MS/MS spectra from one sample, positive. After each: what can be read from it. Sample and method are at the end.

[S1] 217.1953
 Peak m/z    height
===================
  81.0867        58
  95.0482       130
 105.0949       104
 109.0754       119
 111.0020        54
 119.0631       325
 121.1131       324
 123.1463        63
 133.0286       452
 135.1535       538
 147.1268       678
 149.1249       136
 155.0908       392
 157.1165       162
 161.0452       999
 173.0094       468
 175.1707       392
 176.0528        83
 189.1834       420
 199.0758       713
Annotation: The ion is C16H25+. A better scan would help confirm this. Much of the strong signal is not assigned to this ion. RT 585 s.

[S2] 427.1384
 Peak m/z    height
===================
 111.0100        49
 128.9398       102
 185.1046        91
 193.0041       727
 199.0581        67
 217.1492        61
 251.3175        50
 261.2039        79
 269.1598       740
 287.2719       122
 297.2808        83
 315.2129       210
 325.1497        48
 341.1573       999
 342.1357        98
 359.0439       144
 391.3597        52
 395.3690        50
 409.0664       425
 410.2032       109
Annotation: Tentative composition C23H23O8+. A better scan would help confirm this. Much of the strong signal is not assigned to this ion. RT 593 s.

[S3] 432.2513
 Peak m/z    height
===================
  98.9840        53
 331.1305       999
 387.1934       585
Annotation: Ranked ion formulas (unconfirmed): C21H39NO6P+ (score 0.57, explains 90%). If right, neutral C21H38NO6P, [M+H]+. Assuming C21H39NO6P+: fragments: 387.1934 C19H32O6P+, 331.1305 C15H24O6P+, 98.9840 H4O4P+. Mass differences fit C2H7N to 387.1934. RT 602 s.

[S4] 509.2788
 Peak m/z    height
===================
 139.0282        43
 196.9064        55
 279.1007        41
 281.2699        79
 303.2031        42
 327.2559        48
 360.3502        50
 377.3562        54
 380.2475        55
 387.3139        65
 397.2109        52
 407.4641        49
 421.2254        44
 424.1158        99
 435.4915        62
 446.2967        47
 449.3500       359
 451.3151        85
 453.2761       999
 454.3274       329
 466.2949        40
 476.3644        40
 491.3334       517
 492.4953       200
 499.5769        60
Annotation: The ion is C29H43NaO4P+. Another ion of the same compound would help confirm this. RT 669 s.

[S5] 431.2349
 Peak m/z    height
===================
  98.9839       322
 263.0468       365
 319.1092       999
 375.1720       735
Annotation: Ranked ion formulas (unconfirmed): C26H36ClO3+ (score 0.08, explains 69%). Mass differences fit C4H8 to 375.1720. RT 700 s.

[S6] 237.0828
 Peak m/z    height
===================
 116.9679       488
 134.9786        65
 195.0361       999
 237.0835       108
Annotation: Likely calcium adduct ion: CaC8H21O3S+. (p = 0.93). RT 768 s.

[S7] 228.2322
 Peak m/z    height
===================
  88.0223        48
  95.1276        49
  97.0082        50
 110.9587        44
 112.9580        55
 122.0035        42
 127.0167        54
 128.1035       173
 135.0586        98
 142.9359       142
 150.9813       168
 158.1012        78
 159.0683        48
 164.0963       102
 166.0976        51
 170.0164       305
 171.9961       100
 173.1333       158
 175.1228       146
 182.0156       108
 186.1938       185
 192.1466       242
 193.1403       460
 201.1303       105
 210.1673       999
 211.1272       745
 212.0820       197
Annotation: No confident match or formula. RT 777 s.

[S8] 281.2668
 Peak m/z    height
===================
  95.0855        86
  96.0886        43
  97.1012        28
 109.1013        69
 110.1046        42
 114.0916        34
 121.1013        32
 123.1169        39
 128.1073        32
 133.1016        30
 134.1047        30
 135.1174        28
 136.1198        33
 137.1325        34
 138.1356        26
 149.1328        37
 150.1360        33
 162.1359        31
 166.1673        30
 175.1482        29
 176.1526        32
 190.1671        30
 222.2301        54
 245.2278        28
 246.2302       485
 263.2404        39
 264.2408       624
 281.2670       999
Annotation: The ion is C18H34NO+. The selected precursor is its M+1 isotope peak. RT 839 s.

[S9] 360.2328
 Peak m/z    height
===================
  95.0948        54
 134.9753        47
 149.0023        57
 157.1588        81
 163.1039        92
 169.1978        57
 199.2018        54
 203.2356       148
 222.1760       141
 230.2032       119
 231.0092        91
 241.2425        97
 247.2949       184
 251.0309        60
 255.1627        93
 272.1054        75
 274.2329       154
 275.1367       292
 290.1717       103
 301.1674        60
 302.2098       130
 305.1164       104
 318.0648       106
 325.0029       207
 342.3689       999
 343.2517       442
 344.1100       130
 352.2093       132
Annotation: Mass differences fit C3H2O3 to 274.2329. By mass alone: 157.1588 C10H21O+. RT 1047 s.

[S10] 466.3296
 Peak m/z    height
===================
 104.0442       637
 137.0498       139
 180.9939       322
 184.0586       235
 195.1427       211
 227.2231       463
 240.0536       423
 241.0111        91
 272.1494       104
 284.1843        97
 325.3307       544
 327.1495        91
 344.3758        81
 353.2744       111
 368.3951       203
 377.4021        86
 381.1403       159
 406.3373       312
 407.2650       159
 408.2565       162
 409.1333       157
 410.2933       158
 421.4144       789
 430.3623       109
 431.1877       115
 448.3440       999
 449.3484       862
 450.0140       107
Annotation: The ion is C23H49NO6P+. A better scan would help confirm this. RT 1051 s.

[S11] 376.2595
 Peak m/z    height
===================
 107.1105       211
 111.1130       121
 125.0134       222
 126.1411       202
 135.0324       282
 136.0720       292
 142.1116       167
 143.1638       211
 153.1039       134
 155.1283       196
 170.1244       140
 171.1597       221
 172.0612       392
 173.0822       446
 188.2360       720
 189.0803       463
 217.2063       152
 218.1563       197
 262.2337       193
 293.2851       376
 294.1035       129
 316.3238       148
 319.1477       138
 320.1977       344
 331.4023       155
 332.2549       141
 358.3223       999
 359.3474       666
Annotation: Mass differences fit C4H8 to 320.1977. By mass alone: 173.0822 C9H9N4+. RT 1070 s.

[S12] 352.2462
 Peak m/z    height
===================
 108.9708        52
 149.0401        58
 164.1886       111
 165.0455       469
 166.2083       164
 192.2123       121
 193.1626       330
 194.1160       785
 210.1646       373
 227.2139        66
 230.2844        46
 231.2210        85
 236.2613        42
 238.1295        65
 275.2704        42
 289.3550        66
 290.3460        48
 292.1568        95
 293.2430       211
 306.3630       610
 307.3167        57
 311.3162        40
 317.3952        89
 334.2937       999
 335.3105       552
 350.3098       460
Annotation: Tentative composition C18H35NNaO4+. A better scan would help confirm this. Much of the strong signal is not assigned to this ion. RT 1074 s.

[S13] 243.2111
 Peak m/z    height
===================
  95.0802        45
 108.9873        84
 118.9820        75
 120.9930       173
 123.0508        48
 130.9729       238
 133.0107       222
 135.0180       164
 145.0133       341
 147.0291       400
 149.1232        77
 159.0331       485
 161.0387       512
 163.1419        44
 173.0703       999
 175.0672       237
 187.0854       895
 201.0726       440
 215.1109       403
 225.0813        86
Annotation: Unknown. RT 1077 s.

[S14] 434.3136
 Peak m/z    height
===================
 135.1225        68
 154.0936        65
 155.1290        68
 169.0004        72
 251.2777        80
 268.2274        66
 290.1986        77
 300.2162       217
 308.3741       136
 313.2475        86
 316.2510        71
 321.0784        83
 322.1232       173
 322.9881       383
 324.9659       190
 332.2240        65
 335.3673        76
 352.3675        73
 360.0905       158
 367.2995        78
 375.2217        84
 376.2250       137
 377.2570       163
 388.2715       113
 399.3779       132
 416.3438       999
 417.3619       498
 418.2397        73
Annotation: Mass differences fit C2H6O to 388.2715. By mass alone: 155.1290 C7H15N4+. RT 1102 s.

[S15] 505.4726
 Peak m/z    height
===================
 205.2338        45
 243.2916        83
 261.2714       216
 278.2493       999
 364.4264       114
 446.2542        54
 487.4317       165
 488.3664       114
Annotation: Ranked ion formulas (unconfirmed): C32H61N2O2+ (score 0.19, explains 29%). RT 1115 s.

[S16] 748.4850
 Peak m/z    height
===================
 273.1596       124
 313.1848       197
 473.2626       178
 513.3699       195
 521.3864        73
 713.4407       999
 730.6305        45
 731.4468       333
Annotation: Tentative composition C38H70NO13+. A better scan would help confirm this. RT 1122 s.

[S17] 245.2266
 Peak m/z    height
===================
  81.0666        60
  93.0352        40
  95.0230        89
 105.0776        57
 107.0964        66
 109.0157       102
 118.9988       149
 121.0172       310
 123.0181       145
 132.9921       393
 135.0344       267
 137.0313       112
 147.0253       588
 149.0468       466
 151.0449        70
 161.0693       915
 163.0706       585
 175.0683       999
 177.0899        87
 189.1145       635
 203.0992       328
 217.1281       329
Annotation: Tentative composition C18H29+. Possibly formed in the source. Much of the strong signal is not assigned to this ion. RT 1259 s.

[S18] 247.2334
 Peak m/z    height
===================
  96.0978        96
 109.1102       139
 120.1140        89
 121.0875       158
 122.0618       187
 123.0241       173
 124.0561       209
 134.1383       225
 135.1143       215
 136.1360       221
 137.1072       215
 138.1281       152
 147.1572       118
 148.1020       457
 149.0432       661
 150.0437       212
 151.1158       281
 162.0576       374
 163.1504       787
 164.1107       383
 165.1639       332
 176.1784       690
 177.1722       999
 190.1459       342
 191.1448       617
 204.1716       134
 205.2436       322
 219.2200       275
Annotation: Not annotated. RT 1275 s.

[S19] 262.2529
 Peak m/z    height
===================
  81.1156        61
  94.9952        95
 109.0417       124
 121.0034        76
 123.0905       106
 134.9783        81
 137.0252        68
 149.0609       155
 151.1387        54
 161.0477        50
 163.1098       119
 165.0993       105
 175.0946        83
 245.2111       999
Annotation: The ion is C18H32N+. A better scan would help confirm this. Much of the strong signal is not assigned to this ion. RT 1341 s.

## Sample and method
Organism or sample type: Homo sapiens
Acquired on: LTQ Orbitrap Velos
Preparation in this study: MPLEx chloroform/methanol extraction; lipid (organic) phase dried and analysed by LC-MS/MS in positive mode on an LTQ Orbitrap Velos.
Sample: treatment: mock infection; method: lipidomics, positive mode; time: 18 hours; material: Calu-3 2B4 cells
Project: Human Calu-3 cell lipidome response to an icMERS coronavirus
